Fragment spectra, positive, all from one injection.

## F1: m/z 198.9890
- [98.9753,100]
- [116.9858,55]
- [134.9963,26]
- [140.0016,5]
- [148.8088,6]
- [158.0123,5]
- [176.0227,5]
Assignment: Reads as calcium adduct ion (CaC4H8O5Na+). Estimated probability 0.61. RT = 760 s

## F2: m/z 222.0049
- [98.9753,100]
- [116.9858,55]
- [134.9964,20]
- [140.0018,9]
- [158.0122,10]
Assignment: Reads as calcium adduct ion (CaC6H9NO4Na+). Estimated probability 0.94. RT = 763 s

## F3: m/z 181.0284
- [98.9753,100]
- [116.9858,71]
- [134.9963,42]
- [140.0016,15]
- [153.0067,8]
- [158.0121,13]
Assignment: Reads as calcium adduct ion (CaC6H9N2O2+). Estimated probability 0.89. RT = 764 s

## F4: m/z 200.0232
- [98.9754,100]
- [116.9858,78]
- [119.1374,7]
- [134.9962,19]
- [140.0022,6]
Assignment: Likely inorganic or metal-containing ion. Estimated probability 0.80. RT = 776 s

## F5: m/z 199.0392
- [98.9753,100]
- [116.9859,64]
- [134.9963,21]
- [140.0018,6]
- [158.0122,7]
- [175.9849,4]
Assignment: Likely inorganic or metal-containing ion. Estimated probability 0.80. RT = 776 s

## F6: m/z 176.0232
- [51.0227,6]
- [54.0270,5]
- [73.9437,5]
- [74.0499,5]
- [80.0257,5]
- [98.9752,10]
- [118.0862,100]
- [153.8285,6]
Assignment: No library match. No formula scored well. RT = 777 s

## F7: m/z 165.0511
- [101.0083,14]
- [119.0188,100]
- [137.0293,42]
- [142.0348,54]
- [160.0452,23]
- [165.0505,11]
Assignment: Reads as magnesium adduct ion (MgC6H9N2O2+). Estimated probability 0.76. RT = 777 s

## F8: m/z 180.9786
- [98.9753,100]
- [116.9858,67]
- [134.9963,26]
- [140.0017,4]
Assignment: Likely inorganic or metal-containing ion. Estimated probability 0.80. RT = 778 s

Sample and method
MS platform: Thermo Fusion
Sample: method: positive ion mode; run type: standard; material: metabolite standards
Data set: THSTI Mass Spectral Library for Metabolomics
